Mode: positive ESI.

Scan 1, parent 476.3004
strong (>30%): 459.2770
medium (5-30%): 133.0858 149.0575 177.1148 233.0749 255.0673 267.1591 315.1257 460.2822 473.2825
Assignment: Tentative composition C27H42NO6+. Elutes at 2.6 min.

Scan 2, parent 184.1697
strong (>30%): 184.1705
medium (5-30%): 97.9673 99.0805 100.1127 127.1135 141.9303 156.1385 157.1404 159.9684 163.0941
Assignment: Likely formula C11H21NO ([M+H]+, ion C11H22NO+). Elutes at 3.1 min.

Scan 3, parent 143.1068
strong (>30%): 97.1032 125.0959 [C8H13O+ (H2O lost)]
medium (5-30%): 81.0708 [C6H9+ (C2H6O2 lost)] 82.9174 83.0861 [C6H11+ (C2H4O2 lost)] 84.0887 98.1047 107.0860 [C8H11+ (2 H2O lost)] 126.0968 143.1079 [C8H15O2+ (precursor)]
Assignment: Likely formula C8H14O2 ([M+H]+, ion C8H15O2+). A better scan would help confirm this. Confidence 0.88. Elutes at 3.2 min.

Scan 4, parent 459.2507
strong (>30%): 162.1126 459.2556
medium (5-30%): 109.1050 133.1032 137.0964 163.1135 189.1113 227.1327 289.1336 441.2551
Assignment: Small ions: 162.1126 C7H16NO3+, 137.0964 C9H13O+. Elutes at 4.5 min.

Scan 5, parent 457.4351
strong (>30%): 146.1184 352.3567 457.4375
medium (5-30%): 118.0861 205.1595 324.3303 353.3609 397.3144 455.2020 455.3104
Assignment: Small ions: 146.1184 C7H16NO2+, 118.0861 C5H12NO2+. Elutes at 5.1 min.

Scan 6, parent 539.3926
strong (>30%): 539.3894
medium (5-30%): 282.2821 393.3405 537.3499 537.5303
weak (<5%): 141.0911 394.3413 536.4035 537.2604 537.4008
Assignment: Small ions: 141.0911 C8H13O2+. Elutes at 8.3 min.

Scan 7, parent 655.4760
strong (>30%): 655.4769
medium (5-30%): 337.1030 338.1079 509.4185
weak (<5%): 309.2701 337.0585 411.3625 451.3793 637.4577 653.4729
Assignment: Mass differences fit C6H10O4 to 509.4185. Elutes at 8.6 min.

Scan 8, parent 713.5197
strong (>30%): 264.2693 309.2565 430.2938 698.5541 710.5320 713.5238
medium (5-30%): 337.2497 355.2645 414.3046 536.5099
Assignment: No confident match or formula. Elutes at 8.8 min.

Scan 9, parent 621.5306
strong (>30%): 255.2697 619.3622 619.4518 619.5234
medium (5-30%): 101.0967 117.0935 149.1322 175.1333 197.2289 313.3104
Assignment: Small ions: 149.1322 C11H17+, 101.0967 C6H13O+. Elutes at 9.2 min.

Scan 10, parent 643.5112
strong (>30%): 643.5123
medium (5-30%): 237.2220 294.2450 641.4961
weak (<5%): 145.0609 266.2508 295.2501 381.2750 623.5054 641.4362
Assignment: Mass differences fit HF to 623.5054. Small ions: 145.0609 C5H9N2O3+. Elutes at 9.2 min.

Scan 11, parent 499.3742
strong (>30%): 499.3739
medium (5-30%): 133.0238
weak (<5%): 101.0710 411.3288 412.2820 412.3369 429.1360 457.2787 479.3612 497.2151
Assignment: Small ions: 101.0710 C4H9N2O+. Elutes at 9.9 min.

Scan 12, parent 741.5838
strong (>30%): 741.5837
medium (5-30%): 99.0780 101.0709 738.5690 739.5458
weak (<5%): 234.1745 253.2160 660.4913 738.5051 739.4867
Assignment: Small ions: 101.0709 C4H9N2O+. Elutes at 10.0 min.

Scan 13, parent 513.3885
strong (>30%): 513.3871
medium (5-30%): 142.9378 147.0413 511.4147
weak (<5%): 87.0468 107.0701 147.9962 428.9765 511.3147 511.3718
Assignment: Small ions: 107.0701 C4H11O3+. Elutes at 10.1 min.

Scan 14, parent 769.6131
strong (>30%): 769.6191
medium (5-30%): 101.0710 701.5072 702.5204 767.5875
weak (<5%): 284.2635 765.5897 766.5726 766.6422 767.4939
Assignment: Small ions: 101.0710 C4H9N2O+. Elutes at 10.5 min.

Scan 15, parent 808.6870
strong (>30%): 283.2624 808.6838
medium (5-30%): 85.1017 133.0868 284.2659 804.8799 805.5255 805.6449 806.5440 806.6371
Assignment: Small ions: 133.0868 C6H13O3+, 85.1017 C6H13+. Elutes at 10.6 min.

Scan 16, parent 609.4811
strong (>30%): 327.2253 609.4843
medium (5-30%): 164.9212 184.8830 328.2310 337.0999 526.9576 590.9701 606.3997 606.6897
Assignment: No annotation. Elutes at 10.9 min.

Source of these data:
Organism or sample type: Homo sapiens
Acquired on: maXis
Study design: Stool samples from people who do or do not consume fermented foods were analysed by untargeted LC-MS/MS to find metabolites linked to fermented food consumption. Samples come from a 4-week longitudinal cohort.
Material: feces
Project: Danone fermentation study
